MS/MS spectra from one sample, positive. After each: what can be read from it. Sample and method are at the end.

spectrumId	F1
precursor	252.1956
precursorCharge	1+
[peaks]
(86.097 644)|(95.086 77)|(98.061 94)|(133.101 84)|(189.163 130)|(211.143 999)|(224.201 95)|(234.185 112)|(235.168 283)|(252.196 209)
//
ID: The ion is C15H26NO2+. Confidence 1.00. Retention 51.6 min.
Peak formulas, by exact mass: 252.196: C15H26NO2+ (precursor); 235.168: C15H23O2+; 234.185: C15H24NO+; 224.201: C14H26NO+; 189.163: C14H21+; 133.101: C10H13+; 98.061: C5H8NO+; 95.086: C7H11+; 86.097: C5H12N+

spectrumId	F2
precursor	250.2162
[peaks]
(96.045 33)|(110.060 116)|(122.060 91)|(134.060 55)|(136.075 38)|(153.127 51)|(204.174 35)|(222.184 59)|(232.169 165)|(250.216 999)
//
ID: Best ion formula, uncertain: C16H28NO+. Confidence 0.71. Retention 51.8 min.
Peak formulas, by exact mass: 250.216: C16H28NO+ (precursor); 222.184: C14H24NO+; 204.174: C14H22N+; 153.127: C10H17O+; 136.075: C8H10NO+; 122.060: C7H8NO+; 110.060: C6H8NO+; 96.045: C5H6NO+

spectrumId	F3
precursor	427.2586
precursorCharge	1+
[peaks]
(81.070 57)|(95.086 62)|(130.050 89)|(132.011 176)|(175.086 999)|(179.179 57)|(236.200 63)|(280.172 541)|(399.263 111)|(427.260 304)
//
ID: The ion is C25H35N2O4+. This scan alone may not settle the call. Confidence 0.92. Retention 53.1 min.
Ranked candidates for C25H34N2O4 [M+H]+: 0.10 CCCCCCCCCCCC1=C(O)C(=O)C=C(Nc2ccc(NC(C)=O)cc2)C1=O; 0.90 other
Peak formulas, by exact mass: 427.260: C25H35N2O4+ (precursor); 399.263: C24H35N2O3+; 236.200: C15H26NO+; 179.179: C13H23+; 175.086: C10H11N2O+; 130.050: C5H8NO3+; 95.086: C7H11+; 81.070: C6H9+

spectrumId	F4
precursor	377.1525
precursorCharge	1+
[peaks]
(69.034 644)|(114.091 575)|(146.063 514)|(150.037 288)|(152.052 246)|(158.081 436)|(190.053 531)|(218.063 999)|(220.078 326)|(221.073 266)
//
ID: Best ion formula, uncertain: C19H25N2O4S+. Confidence 0.72. Retention 53.4 min.
Peak formulas, by exact mass: 221.073: C11H13N2OS+; 220.078: C12H14NOS+; 218.063: C12H12NOS+; 190.053: C7H12NO3S+; 158.081: C7H12NO3+; 152.052: C8H10NS+; 150.037: C8H8NS+; 146.063: C6H12NOS+; 114.091: C6H12NO+; 69.034: C4H5O+

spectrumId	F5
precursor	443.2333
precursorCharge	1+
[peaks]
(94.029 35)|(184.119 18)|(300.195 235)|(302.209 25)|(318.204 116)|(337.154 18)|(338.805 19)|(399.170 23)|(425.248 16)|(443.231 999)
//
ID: Best ion formula, uncertain: C28H31N2O3+. Confidence 0.85. Retention 54.1 min.
Peak formulas, by exact mass: 443.231: C28H31N2O3+ (precursor); 399.170: C25H23N2O3+; 337.154: C20H21N2O3+; 300.195: C19H26NO2+; 94.029: C5H4NO+

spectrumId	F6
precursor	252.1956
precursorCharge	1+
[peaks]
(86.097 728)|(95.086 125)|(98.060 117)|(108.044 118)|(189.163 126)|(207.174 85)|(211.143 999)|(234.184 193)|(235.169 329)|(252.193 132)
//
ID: The ion is C15H26NO2+. Confidence 1.00. Retention 55.1 min.
Peak formulas, by exact mass: 252.193: C15H26NO2+ (precursor); 235.169: C15H23O2+; 234.184: C15H24NO+; 207.174: C14H23O+; 189.163: C14H21+; 108.044: C6H6NO+; 98.060: C5H8NO+; 95.086: C7H11+; 86.097: C5H12N+

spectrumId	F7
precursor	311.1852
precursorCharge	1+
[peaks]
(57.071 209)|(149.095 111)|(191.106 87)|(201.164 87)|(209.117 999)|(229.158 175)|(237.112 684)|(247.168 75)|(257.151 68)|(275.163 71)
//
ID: Ion C17H27O5+, likely [M+H]+ of C17H26O5; structure open. Confidence 0.78. Retention 55.3 min.
Peak formulas, by exact mass: 275.163: C17H23O3+; 257.151: C17H21O2+; 247.168: C16H23O2+; 237.112: C13H17O4+; 229.158: C16H21O+; 209.117: C12H17O3+; 201.164: C15H21+; 191.106: C12H15O2+; 149.095: C10H13O+; 57.071: C4H9+

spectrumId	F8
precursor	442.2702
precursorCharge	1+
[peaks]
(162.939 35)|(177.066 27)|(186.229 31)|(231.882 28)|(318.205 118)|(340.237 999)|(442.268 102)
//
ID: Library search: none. Candidate ion formulas, none certain: C25H36N3O4+ 0.17; C23H41NO5P+ 0.08. Retention 55.3 min.

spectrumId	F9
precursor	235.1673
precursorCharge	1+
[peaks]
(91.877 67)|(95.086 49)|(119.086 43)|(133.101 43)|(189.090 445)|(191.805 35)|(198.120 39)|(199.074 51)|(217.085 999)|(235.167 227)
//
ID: The ion is C13H24NaO2+. This ion alone may not settle the call. Some main peaks are unassigned, so the spectrum may be mixed. Retention 55.8 min.

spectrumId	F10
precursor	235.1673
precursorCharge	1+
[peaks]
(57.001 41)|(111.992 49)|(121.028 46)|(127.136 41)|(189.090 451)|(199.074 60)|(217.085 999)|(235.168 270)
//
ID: The ion is C13H24NaO2+. This ion alone may not settle the call. Some main peaks are unassigned, so the spectrum may be mixed. Retention 56.3 min.

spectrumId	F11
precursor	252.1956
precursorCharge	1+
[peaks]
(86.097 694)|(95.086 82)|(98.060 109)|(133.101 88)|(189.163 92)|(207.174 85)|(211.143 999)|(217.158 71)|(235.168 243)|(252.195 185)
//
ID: The ion is C15H26NO2+. Confidence 1.00. Retention 56.7 min.
Peak formulas, by exact mass: 252.195: C15H26NO2+ (precursor); 235.168: C15H23O2+; 217.158: C15H21O+; 207.174: C14H23O+; 189.163: C14H21+; 133.101: C10H13+; 98.060: C5H8NO+; 95.086: C7H11+; 86.097: C5H12N+

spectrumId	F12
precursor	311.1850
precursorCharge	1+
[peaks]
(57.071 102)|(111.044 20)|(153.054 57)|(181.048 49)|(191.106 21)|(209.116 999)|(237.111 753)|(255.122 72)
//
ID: Ion C17H27O5+, likely [M+H]+ of C17H26O5; structure open. Confidence 0.83. Retention 57.0 min.
Peak formulas, by exact mass: 255.122: C13H19O5+; 237.111: C13H17O4+; 209.116: C12H17O3+; 181.048: C9H9O4+; 153.054: C8H9O3+; 57.071: C4H9+

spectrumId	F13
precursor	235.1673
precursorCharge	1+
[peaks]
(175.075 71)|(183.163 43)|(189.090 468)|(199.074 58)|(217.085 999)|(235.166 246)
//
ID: The ion is C13H24NaO2+. This ion alone may not settle the call. Some main peaks are unassigned, so the spectrum may be mixed. Retention 57.4 min.

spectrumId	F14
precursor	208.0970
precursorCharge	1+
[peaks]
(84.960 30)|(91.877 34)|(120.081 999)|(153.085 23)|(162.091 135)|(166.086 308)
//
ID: [M+H]+ of C11H13NO3; best candidate, uncertain: N-acetylphenylalanine, CC(=O)NC(Cc1ccccc1)C(=O)O. Likely class: Carboxylic acids and derivatives. Confidence 0.61. Retention 58.0 min.
Ranked candidates for C11H13NO3 [M+H]+: 0.61 N-acetylphenylalanine, CC(=O)NC(Cc1ccccc1)C(=O)O; 0.39 other
Peak formulas, by exact mass: 166.086: C9H12NO2+; 162.091: C10H12NO+; 120.081: C8H10N+

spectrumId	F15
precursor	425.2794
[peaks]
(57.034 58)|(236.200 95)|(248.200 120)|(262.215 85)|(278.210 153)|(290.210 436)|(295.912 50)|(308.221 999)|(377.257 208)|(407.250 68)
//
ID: Ion C26H37N2O3+, likely [M+H]+ of C26H36N2O3; structure open. Confidence 0.89. Retention 58.8 min.
Peak formulas, by exact mass: 377.257: C25H33N2O+; 308.221: C18H30NO3+; 290.210: C18H28NO2+; 278.210: C17H28NO2+; 262.215: C17H28NO+; 248.200: C16H26NO+; 236.200: C15H26NO+; 57.034: C3H5O+

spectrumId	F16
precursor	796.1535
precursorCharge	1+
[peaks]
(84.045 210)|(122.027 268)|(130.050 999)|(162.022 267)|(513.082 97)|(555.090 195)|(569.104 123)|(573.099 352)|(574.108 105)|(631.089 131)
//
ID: Ion C37H34NO17S+, likely [M+H]+ of C37H33NO17S; structure open. Confidence 0.80. Retention 58.9 min.
Peak formulas, by exact mass: 162.022: C5H8NO3S+; 130.050: C5H8NO3+; 122.027: C3H8NO2S+; 84.045: C4H6NO+

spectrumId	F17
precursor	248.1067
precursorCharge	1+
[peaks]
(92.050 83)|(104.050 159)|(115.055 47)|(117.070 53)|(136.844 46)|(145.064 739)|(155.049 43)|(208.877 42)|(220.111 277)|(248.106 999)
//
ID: [M+H]+ of C17H13NO; best candidate, uncertain: 1-(anilinomethylidene)-2-naphthalenone, O=C1C=Cc2ccccc2C1=CNc1ccccc1. Confidence 0.50. Retention 59.5 min.
Ranked candidates for C17H13NO [M+H]+: 0.50 1-(anilinomethylidene)-2-naphthalenone, O=C1C=Cc2ccccc2C1=CNc1ccccc1; 0.50 other
Peak formulas, by exact mass: 248.106: C17H14NO+ (precursor); 220.111: C16H14N+; 155.049: C11H7O+; 145.064: C10H9O+; 117.070: C9H9+; 115.055: C9H7+; 104.050: C7H6N+; 92.050: C6H6N+

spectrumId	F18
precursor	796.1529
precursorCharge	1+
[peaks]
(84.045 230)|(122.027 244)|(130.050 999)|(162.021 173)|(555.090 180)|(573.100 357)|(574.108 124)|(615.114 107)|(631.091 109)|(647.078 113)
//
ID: Ion C37H34NO17S+, likely [M+H]+ of C37H33NO17S; structure open. Confidence 0.80. Retention 59.6 min.
Peak formulas, by exact mass: 647.078: C35H19O13+; 162.021: C5H8NO3S+; 130.050: C5H8NO3+; 122.027: C3H8NO2S+; 84.045: C4H6NO+

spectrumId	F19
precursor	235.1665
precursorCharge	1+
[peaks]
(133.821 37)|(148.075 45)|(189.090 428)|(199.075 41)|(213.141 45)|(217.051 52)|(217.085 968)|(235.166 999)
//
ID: The ion is C13H24NaO2+. This ion alone may not settle the call. Some main peaks are unassigned, so the spectrum may be mixed. Retention 59.6 min.

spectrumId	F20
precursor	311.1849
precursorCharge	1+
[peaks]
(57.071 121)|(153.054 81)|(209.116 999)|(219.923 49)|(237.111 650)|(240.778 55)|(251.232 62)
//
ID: Ion C17H27O5+, likely [M+H]+ of C17H26O5; structure open. Confidence 0.81. Retention 59.9 min.
Peak formulas, by exact mass: 237.111: C13H17O4+; 209.116: C12H17O3+; 153.054: C8H9O3+; 57.071: C4H9+

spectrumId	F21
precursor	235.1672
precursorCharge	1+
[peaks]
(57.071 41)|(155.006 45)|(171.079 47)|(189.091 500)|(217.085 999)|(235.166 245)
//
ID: The ion is C13H24NaO2+. This ion alone may not settle the call. Some main peaks are unassigned, so the spectrum may be mixed. Retention 60.4 min.

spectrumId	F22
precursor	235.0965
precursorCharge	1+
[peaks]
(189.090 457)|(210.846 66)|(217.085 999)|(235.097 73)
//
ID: Ion C13H15O4+, likely [M+H]+ of C13H14O4; structure open. Confidence 0.83. Retention 60.8 min.
Ranked candidates for C13H14O4 [M+H]+: 0.07 1-(5,7-dihydroxy-2,2-dimethylchromen-8-yl)ethanone, CC(=O)c1c(O)cc(O)c2c1OC(C)(C)C=C2; 0.04 Clearanol C, C=C1OC(=O)c2c(O)cc(OC)c(C)c2C1C; 0.04 5-(3,4-dimethoxyphenyl)penta-2,4-dienoic acid, COc1ccc(C=CC=CC(=O)O)cc1OC; 0.85 other
Peak formulas, by exact mass: 235.097: C13H15O4+ (precursor); 217.085: C13H13O3+; 189.090: C12H13O2+

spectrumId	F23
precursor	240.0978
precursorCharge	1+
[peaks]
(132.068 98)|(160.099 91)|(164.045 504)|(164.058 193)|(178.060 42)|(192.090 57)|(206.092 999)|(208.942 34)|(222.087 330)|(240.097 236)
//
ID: The ion is C10H14N3O4+. Confidence 0.98. Retention 61.1 min.
Peak formulas, by exact mass: 240.097: C10H14N3O4+ (precursor); 222.087: C10H12N3O3+; 178.060: C8H8N3O2+; 164.058: C8H8N2O2+•; 164.045: C7H6N3O2+

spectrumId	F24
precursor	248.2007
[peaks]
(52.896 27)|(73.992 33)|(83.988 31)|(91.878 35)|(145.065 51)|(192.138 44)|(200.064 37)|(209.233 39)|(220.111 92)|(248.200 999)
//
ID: Best ion formula, uncertain: C16H26NO+. This scan alone may not settle the call. Retention 62.0 min.

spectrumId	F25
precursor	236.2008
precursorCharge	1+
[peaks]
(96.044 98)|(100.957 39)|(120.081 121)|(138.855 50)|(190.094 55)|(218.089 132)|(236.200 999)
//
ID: The ion is C15H26NO+. This scan alone may not settle the call. Retention 62.1 min.

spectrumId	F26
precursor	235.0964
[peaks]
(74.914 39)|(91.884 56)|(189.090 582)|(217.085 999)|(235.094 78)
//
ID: Ion C13H15O4+, likely [M+H]+ of C13H14O4; structure open. Confidence 0.86. Retention 62.1 min.
Ranked candidates for C13H14O4 [M+H]+: 0.15 Clearanol C, C=C1OC(=O)c2c(O)cc(OC)c(C)c2C1C; 0.85 other
Peak formulas, by exact mass: 235.094: C13H15O4+ (precursor); 217.085: C13H13O3+; 189.090: C12H13O2+

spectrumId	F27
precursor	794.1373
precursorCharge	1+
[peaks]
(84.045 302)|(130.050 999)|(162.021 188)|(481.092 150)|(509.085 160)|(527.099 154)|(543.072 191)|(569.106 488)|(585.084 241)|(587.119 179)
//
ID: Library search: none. No formula scored well. Fragments with one fitting formula: 130.050 C5H8NO3+, 84.045 C4H6NO+. Retention 62.4 min.

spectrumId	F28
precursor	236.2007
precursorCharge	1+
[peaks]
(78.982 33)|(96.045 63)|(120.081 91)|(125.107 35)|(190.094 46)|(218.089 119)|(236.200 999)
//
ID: The ion is C15H26NO+. This scan alone may not settle the call. Retention 63.0 min.

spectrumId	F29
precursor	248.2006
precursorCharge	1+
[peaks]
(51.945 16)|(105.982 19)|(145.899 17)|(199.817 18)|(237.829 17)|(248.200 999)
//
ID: Best ion formula, uncertain: C16H26NO+. Retention 63.3 min.

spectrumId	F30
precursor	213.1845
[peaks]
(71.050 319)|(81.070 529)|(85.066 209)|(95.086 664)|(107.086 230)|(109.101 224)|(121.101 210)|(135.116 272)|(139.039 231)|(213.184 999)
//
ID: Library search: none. No formula scored well. Fragments with one fitting formula: 109.101 C8H13+, 95.086 C7H11+, 85.066 C5H9O+, 81.070 C6H9+, 71.050 C4H7O+. Retention 63.7 min.

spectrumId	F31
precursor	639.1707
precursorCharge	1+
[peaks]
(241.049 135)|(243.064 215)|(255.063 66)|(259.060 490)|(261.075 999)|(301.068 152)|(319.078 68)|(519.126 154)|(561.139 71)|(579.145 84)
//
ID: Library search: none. Candidate ion formulas, none certain: C32H31O14+ 0.38. Retention 63.8 min.

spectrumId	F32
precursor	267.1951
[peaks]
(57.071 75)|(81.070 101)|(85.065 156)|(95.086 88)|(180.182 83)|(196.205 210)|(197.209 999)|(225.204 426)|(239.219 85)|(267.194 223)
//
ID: Best ion formula, uncertain: C16H27O3+. Some main peaks are unassigned, so the spectrum may be mixed. Retention 64.6 min.

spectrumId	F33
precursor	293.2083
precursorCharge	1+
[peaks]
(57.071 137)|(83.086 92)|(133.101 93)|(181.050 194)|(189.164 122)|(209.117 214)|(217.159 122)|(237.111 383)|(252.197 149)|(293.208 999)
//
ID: The ion is C16H30NaO3+. This ion alone may not settle the call. Retention 65.3 min.

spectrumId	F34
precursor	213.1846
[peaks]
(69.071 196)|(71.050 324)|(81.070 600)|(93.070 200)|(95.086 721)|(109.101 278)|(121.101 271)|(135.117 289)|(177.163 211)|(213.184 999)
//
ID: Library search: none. No formula scored well. Precursor loses 2 H2O to 177.163. Fragments with one fitting formula: 109.101 C8H13+, 95.086 C7H11+, 81.070 C6H9+, 71.050 C4H7O+, 69.071 C5H9+. Retention 65.3 min.

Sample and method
Source: Streptomyces coelicolor
Mass spectrometer: Diones UltiMate 3000
Preparation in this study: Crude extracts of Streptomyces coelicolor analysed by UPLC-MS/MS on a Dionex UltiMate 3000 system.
Study: Streptomyces data August 2019
MassIVE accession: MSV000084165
